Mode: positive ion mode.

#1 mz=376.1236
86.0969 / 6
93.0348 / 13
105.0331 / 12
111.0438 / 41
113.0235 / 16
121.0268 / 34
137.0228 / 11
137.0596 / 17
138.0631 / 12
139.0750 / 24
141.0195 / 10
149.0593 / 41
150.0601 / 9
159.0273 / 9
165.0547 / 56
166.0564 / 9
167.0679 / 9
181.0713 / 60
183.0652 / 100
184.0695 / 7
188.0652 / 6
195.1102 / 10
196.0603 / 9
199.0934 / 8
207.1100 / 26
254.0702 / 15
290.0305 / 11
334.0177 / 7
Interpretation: Ion formula C15H22NO10+; adduct and structure open. Class: Organooxygen compounds. This scan alone may not settle the call. Estimated probability 0.96. Elutes at 0.7 min.
Annotated peaks: 105.0331 C7H5O+ | 111.0438 C6H7O2+ | 113.0235 C5H5O3+ | 137.0228 C7H5O3+ | 137.0596 C8H9O2+ | 139.0750 C8H11O2+ | 149.0593 C9H9O2+ | 165.0547 C9H9O3+ | 181.0713 C6H13O6+ | 183.0652 C9H11O4+ | 196.0603 C9H10NO4+

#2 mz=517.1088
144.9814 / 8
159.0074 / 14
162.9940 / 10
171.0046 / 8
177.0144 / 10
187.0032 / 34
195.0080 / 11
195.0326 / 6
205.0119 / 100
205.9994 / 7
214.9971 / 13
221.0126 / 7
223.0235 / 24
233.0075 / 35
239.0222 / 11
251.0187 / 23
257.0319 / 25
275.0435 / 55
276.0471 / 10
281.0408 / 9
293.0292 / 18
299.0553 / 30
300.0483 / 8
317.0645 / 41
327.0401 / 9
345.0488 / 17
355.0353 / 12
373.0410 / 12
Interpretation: Candidate ion formulas, none certain: C15H27N4O12P2+ (score 0.22, explains 100%). Elutes at 1.2 min.

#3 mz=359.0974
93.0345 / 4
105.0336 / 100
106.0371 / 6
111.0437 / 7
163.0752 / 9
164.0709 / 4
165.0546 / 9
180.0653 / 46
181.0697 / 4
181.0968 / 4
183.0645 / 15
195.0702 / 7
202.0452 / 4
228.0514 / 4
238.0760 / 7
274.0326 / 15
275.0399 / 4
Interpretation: Tentative composition C15H19O10+. Estimated probability 0.53. Elutes at 1.5 min.
Annotated peaks: 105.0336 C7H5O+ | 111.0437 C6H7O2+ | 163.0752 C10H11O2+ | 165.0546 C9H9O3+ | 183.0645 C9H11O4+ | 274.0326 C10H10O9+• | 275.0399 C10H11O9+

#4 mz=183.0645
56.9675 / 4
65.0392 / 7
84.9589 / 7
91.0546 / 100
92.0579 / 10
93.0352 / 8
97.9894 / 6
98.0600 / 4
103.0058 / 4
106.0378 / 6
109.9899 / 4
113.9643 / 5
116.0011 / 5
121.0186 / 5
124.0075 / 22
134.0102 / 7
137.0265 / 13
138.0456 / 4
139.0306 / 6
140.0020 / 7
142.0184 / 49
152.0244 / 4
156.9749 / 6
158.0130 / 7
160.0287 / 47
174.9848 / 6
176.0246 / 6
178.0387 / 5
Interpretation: By mass alone: 91.0546 C7H7+, 65.0392 C5H5+. Elutes at 1.7 min.

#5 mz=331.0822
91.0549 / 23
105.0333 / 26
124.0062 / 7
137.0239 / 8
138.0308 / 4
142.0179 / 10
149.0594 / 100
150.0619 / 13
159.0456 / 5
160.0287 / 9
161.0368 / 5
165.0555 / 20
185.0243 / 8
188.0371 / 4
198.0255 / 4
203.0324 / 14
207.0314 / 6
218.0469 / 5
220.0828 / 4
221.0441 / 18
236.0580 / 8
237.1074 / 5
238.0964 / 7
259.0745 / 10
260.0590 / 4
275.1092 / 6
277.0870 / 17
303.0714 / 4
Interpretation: By mass alone: 91.0549 C7H7+. Elutes at 1.8 min.

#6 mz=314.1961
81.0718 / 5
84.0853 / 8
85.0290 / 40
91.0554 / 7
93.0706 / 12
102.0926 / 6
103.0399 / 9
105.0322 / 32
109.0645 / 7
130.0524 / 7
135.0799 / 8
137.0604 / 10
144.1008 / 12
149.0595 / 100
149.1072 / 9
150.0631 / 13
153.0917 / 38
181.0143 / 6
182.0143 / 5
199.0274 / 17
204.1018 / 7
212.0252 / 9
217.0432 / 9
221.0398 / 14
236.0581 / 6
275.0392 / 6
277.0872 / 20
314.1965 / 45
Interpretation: Tentative composition C16H28NO5+. Estimated probability 0.73. Elutes at 2.0 min.
Annotated peaks: 85.0290 C4H5O2+ | 93.0706 C7H9+ | 103.0399 C4H7O3+ | 109.0645 C7H9O+ | 135.0799 C9H11O+ | 137.0604 C8H9O2+ | 149.0595 C9H9O2+ | 153.0917 C9H13O2+ | 314.1965 C16H28NO5+ (precursor)

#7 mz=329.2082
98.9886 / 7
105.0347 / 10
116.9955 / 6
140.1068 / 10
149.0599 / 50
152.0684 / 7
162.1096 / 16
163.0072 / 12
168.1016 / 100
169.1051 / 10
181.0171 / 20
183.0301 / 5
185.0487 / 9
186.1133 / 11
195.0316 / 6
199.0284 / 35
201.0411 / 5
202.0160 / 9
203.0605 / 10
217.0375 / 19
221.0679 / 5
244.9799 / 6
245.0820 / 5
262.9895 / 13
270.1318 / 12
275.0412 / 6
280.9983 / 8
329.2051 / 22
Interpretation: Ion C16H29N2O5+, likely [M+H]+ of C16H28N2O5; structure open. Estimated probability 0.77. Elutes at 2.3 min.
Ranked candidates for C16H28N2O5 [M+H]+: 0.17 C[N+](C)(C)CC(CC(=O)[O-])OC(=O)CCC(=O)N1CCCCC1 (in silico) | 0.83 other
Annotated peaks: 140.1068 C8H14NO+ | 149.0599 C9H9O2+ | 168.1016 C9H14NO2+ | 186.1133 C9H16NO3+ | 270.1318 C13H20NO5+ | 329.2051 C16H29N2O5+ (precursor)

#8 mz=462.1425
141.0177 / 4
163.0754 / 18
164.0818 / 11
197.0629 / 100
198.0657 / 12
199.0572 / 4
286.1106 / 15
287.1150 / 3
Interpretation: Ion C19H28NO10S+, likely [M+H]+ of C19H27NO10S; structure open. Estimated probability 0.72. Elutes at 3.0 min.
Annotated peaks: 163.0754 C10H11O2+ | 197.0629 C10H13O2S+ | 286.1106 C13H20NO4S+

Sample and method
Organism: Homo sapiens
MS platform: impact
Clinical group: non-type 1 diabetes
Material: Urine
Method: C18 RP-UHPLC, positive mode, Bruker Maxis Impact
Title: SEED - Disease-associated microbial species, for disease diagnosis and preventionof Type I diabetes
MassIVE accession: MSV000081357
